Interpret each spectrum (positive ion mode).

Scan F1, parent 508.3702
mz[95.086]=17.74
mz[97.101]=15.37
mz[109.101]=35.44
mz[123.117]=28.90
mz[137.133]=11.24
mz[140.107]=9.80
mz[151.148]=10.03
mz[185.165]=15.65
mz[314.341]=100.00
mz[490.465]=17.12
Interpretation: Small ions: 151.148 C11H19+, 140.107 C8H14NO+, 137.133 C10H17+, 123.117 C9H15+, 109.101 C8H13+, 97.101 C7H13+, 95.086 C7H11+. Observed at 2637 s.

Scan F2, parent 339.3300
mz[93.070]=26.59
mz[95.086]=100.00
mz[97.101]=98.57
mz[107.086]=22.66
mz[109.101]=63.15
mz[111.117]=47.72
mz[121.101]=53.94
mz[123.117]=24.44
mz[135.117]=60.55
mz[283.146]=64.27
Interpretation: Small ions: 135.117 C10H15+, 123.117 C9H15+, 121.101 C9H13+, 111.117 C8H15+, 109.101 C8H13+, 107.086 C8H11+, 97.101 C7H13+, 95.086 C7H11+, 93.070 C7H9+. Observed at 2630 s.

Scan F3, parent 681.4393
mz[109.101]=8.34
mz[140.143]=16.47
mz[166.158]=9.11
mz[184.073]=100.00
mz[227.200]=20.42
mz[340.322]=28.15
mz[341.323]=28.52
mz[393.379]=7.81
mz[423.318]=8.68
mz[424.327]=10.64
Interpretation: Small ions: 140.143 C9H18N+, 109.101 C8H13+. Observed at 2709 s.

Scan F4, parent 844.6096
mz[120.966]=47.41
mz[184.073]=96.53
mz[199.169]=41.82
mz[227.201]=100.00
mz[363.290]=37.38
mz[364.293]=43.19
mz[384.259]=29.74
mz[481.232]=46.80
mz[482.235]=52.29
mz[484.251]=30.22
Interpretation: Tentatively the lipid PS 40:2 (C46H86NO10P, [M+H]+). Estimated probability 0.58. Observed at 2686 s.
Fragment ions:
- 184.073 C5H15NO4P+
- 199.169 C12H23O2+
- 227.201 C14H27O2+
- 363.290 C23H39O3+

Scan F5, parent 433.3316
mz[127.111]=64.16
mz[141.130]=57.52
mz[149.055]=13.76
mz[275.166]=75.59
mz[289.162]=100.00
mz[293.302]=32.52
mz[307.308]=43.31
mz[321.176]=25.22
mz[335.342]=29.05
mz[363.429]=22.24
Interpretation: Ion formula probably C27H45O4+. Some main peaks are unassigned, so the spectrum may be mixed. Observed at 2640 s.

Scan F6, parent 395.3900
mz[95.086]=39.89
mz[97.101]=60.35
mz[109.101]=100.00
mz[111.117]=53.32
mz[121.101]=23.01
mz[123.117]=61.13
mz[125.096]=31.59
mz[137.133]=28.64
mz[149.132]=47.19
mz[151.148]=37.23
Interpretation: Likely formula C26H50O2 ([M+H]+, ion C26H51O2+). Estimated probability 0.77. Observed at 2675 s.
Fragment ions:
- 95.086 C7H11+
- 97.101 C7H13+
- 109.101 C8H13+
- 111.117 C8H15+
- 121.101 C9H13+
- 123.117 C9H15+
- 125.096 C8H13O+
- 137.133 C10H17+
- 149.132 C11H17+
- 151.148 C11H19+

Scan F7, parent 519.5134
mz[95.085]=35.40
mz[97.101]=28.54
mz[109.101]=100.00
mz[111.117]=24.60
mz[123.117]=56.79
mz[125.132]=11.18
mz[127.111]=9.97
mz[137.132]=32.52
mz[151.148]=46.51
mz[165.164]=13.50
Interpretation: Ranked ion formulas (unconfirmed): C35H67O2+ (score 0.73, explains 91%). Under C35H67O2+: assigned ions: 165.164 C12H21+, 151.148 C11H19+, 137.132 C10H17+, 127.111 C8H15O+, 125.132 C9H17+, 123.117 C9H15+, 111.117 C8H15+, 109.101 C8H13+, 97.101 C7H13+, 95.085 C7H11+. Observed at 2741 s.

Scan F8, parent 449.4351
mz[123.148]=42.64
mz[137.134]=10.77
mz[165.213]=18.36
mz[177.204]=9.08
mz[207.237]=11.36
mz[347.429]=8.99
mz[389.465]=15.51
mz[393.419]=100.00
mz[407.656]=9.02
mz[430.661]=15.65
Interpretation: Ion formula probably C30H57O2+. This scan alone may not settle the call. Observed at 2677 s.

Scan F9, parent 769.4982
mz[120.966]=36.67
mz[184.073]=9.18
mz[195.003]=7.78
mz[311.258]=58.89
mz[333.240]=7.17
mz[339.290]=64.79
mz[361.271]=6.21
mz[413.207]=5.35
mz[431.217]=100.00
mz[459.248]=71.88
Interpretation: Ion formula probably C40H75NaO10P+. Class: Glycerophospholipids. Estimated probability 0.69. Observed at 2681 s.
Fragment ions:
- 195.003 C3H9NaO6P+
- 311.258 C19H35O3+
- 339.290 C21H39O3+

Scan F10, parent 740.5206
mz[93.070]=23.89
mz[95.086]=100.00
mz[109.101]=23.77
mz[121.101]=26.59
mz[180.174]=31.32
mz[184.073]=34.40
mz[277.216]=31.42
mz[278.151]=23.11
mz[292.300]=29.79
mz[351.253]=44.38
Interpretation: Likely the lipid PE O-36:5;O (C41H74NO8P, [M+H]+). Estimated probability 0.87. Observed at 2731 s.
Fragment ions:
- 93.070 C7H9+
- 95.086 C7H11+
- 109.101 C8H13+
- 121.101 C9H13+
- 180.174 C12H22N+
- 184.073 C5H15NO4P+
- 277.216 C18H29O2+
- 278.151 C12H25NO4P+
- 292.300 C20H38N+
- 351.253 C21H35O4+

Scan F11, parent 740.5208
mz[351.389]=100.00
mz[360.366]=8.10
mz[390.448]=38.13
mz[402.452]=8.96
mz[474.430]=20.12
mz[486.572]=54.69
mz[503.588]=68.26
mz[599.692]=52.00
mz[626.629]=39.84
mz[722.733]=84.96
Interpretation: Ion formula probably C41H75NO8P+. Some main peaks are unassigned, so the spectrum may be mixed. Observed at 2653 s.

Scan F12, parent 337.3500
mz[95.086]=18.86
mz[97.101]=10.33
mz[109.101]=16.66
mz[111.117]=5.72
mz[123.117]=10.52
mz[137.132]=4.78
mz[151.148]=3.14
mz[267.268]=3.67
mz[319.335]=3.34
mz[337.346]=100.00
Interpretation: Small ions: 137.132 C10H17+, 123.117 C9H15+, 111.117 C8H15+, 109.101 C8H13+, 97.101 C7H13+, 95.086 C7H11+. Observed at 2641 s.

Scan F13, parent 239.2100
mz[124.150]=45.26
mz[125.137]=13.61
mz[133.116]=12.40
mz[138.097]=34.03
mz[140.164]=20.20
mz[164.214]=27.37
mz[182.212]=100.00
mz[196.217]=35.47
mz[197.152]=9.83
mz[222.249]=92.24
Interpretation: The ion is C14H27N2O+. This scan alone may not settle the call. Some main peaks are unassigned, so the spectrum may be mixed. Observed at 2641 s.

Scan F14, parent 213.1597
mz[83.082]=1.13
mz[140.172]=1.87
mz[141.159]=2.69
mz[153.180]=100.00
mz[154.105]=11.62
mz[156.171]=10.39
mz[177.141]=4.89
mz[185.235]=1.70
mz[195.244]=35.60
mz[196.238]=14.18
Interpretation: Ion formula probably C11H21N2O2+. This scan alone may not settle the call. Some main peaks are unassigned, so the spectrum may be mixed. Observed at 2647 s.

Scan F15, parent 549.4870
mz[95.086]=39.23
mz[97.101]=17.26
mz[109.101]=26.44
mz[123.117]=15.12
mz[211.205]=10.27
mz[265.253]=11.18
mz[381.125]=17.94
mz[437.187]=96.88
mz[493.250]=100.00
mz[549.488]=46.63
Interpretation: Ion formula probably C35H65O4+. Some main peaks are unassigned, so the spectrum may be mixed. Observed at 2663 s.

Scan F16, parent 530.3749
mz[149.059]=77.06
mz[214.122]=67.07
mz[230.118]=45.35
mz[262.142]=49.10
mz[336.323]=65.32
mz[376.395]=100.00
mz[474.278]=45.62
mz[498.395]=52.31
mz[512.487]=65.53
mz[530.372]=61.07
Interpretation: No annotation. Observed at 2632 s.

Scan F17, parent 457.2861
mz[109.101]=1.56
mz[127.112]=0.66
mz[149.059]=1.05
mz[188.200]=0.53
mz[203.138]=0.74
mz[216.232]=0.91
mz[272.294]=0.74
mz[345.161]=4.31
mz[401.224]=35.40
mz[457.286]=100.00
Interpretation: Ion formula probably C28H42O3P+. Estimated probability 0.71. Observed at 2624 s.
Structure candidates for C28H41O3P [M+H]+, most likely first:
- CC(C)(C)c1cc(C(C)(C)C)c2op(O)oc3c(C(C)(C)C)cc(C(C)(C)C)cc3c2c1, p=0.27
- something else, p=0.73
Fragment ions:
- 109.101 C8H13+
- 345.161 C20H26O3P+
- 401.224 C24H34O3P+ (C4H8 lost)
- 457.286 C28H42O3P+ (precursor)

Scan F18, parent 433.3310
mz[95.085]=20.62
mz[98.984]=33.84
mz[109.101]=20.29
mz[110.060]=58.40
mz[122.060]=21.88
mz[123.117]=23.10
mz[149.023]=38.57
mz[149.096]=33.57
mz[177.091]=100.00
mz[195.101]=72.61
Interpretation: Ion formula probably C27H45O4+. This scan alone may not settle the call. Estimated probability 0.74. Observed at 2703 s.
Fragment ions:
- 95.085 C7H11+
- 109.101 C8H13+
- 123.117 C9H15+
- 149.023 C8H5O3+
- 149.096 C10H13O+
- 177.091 C11H13O2+
- 195.101 C11H15O3+

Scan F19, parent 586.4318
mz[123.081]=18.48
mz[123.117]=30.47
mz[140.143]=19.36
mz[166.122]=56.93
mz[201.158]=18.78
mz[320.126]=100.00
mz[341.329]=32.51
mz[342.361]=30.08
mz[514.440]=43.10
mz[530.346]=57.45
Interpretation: Small ions: 140.143 C9H18N+, 123.117 C9H15+, 123.081 C8H11O+. Observed at 2711 s.

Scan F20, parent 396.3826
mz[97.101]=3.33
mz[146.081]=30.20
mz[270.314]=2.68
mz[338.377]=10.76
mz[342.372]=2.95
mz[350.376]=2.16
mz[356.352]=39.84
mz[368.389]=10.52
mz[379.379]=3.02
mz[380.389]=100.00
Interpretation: Ion formula probably C25H50NO2+. This scan alone may not settle the call. Observed at 2644 s.

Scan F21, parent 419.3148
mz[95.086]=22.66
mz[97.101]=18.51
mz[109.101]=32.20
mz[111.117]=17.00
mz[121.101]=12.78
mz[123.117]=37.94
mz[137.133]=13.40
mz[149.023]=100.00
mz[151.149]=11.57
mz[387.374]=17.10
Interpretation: Ion formula probably C26H43O4+. Estimated probability 0.83. Observed at 2665 s.
Fragment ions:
- 95.086 C7H11+
- 97.101 C7H13+
- 109.101 C8H13+
- 111.117 C8H15+
- 121.101 C9H13+
- 123.117 C9H15+
- 137.133 C10H17+
- 149.023 C8H5O3+
- 151.149 C11H19+

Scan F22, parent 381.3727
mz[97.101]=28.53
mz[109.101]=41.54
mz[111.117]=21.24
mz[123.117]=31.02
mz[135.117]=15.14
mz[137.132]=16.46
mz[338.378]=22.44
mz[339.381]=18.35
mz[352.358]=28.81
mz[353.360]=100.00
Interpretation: Small ions: 137.132 C10H17+, 135.117 C10H15+, 123.117 C9H15+, 111.117 C8H15+, 109.101 C8H13+, 97.101 C7H13+. Observed at 2648 s.

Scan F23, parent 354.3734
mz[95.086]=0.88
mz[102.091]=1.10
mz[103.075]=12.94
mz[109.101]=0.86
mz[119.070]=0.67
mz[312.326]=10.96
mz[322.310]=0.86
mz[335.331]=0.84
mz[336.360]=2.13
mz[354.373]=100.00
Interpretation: Likely formula C23H47NO ([M+H]+, ion C23H48NO+). Estimated probability 0.90. Observed at 2713 s.
Structure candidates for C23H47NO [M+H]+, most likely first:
- N-propan-2-ylicosanamide, CCCCCCCCCCCCCCCCCCCC(=O)NC(C)C, p=0.12
- N-propylicosanamide, CCCCCCCCCCCCCCCCCCCC(=O)NCCC, p=0.03
- something else, p=0.85
Fragment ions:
- 95.086 C7H11+
- 102.091 C5H12NO+
- 109.101 C8H13+
- 312.326 C20H42NO+ (C3H6 lost)
- 336.360 C23H46N+ (H2O lost)
- 354.373 C23H48NO+ (precursor)

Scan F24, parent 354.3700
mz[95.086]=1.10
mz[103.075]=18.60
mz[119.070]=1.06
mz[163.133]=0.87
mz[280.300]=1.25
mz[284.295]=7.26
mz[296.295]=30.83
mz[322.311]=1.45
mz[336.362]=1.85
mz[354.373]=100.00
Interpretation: Ion formula probably C23H48NO+. Estimated probability 0.65. Observed at 2626 s.
Fragment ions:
- 280.300 C19H38N+ (C4H10O lost)
- 284.295 C18H38NO+ (C5H10 lost)
- 296.295 C19H38NO+ (C4H10 lost)
- 336.362 C23H46N+ (H2O lost)
- 354.373 C23H48NO+ (precursor)

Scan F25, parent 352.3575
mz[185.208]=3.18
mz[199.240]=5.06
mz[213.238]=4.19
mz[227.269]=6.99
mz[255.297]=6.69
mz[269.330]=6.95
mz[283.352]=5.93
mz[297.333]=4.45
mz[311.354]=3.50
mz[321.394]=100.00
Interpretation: The ion is C23H46NO+. This scan alone may not settle the call. Some main peaks are unassigned, so the spectrum may be mixed. Observed at 2641 s.

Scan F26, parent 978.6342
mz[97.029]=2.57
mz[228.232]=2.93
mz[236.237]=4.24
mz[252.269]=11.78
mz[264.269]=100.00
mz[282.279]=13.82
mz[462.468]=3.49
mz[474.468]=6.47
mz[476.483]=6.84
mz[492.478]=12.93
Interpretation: Tentatively iGb3Cer d18:1/14:0, CCCCCCCCCCCCCC=CC(O)C(COC1OC(CO)C(OC2OC(CO)C(O)C(OC3OC(CO)C(O)C(O)C3O)C2O)C(O)C1O)NC(=O)CCCCCCCCCCCCC or a related isomer (C50H93NO18, [M+H-H2O]+). Class: Sphingolipids. Estimated probability 0.53. Observed at 2667 s.
Structure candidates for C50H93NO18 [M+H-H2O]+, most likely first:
- CCCCCCCCCCCCCC=CC(O)C(COC1OC(CO)C(OC2OC(CO)C(OC3OC(CO)C(O)C(O)C3O)C(O)C2O)C(O)C1O)NC(=O)CCCCCCCCCCCCC, p=0.24
- iGb3Cer d18:1/14:0, CCCCCCCCCCCCCC=CC(O)C(COC1OC(CO)C(OC2OC(CO)C(O)C(OC3OC(CO)C(O)C(O)C3O)C2O)C(O)C1O)NC(=O)CCCCCCCCCCCCC, p=0.14
- something else, p=0.62
Fragment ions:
- 236.237 C16H30N+
- 252.269 C17H34N+
- 264.269 C18H34N+
- 282.279 C18H36NO+
- 474.468 C32H60NO+
- 476.483 C32H62NO+
- 492.478 C32H62NO2+

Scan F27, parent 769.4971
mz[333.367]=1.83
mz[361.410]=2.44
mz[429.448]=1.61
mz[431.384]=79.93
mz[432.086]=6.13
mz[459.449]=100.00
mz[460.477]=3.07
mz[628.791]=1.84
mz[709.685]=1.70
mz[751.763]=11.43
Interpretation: Ion formula probably C40H75NaO10P+. Another ion of the same compound would help confirm this. Observed at 2617 s.

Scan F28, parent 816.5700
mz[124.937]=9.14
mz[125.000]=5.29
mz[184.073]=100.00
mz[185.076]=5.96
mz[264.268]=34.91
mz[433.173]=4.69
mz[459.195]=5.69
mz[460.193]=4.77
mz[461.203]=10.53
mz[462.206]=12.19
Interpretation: Tentatively the lipid PC 36:3;O2 (C44H82NO10P, [M+H]+). This scan alone may not settle the call. Estimated probability 0.66. Observed at 2653 s.
Fragment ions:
- 125.000 C2H6O4P+
- 184.073 C5H15NO4P+
- 264.268 C18H34N+

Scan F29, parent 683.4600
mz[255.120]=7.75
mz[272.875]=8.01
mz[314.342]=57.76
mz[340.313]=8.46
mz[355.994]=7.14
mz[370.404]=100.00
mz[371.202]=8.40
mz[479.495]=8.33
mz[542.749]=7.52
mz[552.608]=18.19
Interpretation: Tentatively the lipid PS 27:0 (C33H64NO10P, [M+NH4]+). Estimated probability 0.51. Observed at 2721 s.
Fragment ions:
- 255.120 C8H19N2O7+
- 314.342 C20H44NO+
- 370.404 C24H52NO+
- 479.495 C31H63N2O+

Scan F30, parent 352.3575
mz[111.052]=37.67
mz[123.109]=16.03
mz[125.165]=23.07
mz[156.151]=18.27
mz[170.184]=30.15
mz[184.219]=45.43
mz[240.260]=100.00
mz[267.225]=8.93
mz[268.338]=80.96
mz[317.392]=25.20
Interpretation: The ion is C23H46NO+. This scan alone may not settle the call. Some main peaks are unassigned, so the spectrum may be mixed. Observed at 2642 s.

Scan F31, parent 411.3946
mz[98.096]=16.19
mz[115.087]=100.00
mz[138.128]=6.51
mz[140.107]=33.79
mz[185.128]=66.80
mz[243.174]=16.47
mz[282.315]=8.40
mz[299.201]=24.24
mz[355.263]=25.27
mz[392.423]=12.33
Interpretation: Small ions: 138.128 C9H16N+, 115.087 C5H11N2O+, 98.096 C6H12N+. Ranked ion formulas (unconfirmed): C25H51N2O2+ (score 0.11, explains 69%). Observed at 2717 s.

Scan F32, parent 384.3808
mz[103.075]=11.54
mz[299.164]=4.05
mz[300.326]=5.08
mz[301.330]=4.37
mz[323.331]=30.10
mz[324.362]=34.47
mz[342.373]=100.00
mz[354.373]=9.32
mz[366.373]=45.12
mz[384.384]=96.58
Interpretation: Ion formula probably C24H50NO2+. Estimated probability 0.78. Observed at 2637 s.
Fragment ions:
- 103.075 C5H11O2+
- 300.326 C19H42NO+ (C5H8O lost)
- 323.331 C22H43O+ (C2H7NO lost)
- 324.362 C22H46N+ (C2H4O2 lost)
- 342.373 C22H48NO+ (C2H2O lost)
- 354.373 C23H48NO+ (CH2O lost)
- 366.373 C24H48NO+ (H2O lost)
- 384.384 C24H50NO2+ (precursor)

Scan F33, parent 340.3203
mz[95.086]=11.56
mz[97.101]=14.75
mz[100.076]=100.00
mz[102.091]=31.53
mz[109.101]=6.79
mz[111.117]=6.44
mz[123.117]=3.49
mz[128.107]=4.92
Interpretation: Likely formula C21H41NO2 ([M+H]+, ion C21H42NO2+). Estimated probability 0.71. Observed at 2697 s.
Fragment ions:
- 95.086 C7H11+
- 97.101 C7H13+
- 100.076 C5H10NO+
- 102.091 C5H12NO+
- 109.101 C8H13+
- 111.117 C8H15+
- 128.107 C7H14NO+

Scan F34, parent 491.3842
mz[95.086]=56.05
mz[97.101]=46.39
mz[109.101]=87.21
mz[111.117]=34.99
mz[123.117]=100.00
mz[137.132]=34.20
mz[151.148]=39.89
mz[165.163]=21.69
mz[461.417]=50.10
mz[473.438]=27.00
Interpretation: Small ions: 165.163 C12H21+, 151.148 C11H19+, 137.132 C10H17+, 123.117 C9H15+, 111.117 C8H15+, 109.101 C8H13+, 97.101 C7H13+, 95.086 C7H11+. Ranked ion formulas (unconfirmed): C29H51N2O4+ (score 0.37, explains 81%). Observed at 2655 s.

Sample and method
Organism: Homo sapiens
MS platform: LTQ Orbitrap Velos
Preparation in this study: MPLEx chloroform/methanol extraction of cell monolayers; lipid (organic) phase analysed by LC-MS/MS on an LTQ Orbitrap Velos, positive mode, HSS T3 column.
Run details: method: lipidomics LC-MS/MS positive mode, HSS T3 column, LTQ Orbitrap Velos; material: primary human airway epithelial cells; treatment: mock infection; time: 24 h
Study: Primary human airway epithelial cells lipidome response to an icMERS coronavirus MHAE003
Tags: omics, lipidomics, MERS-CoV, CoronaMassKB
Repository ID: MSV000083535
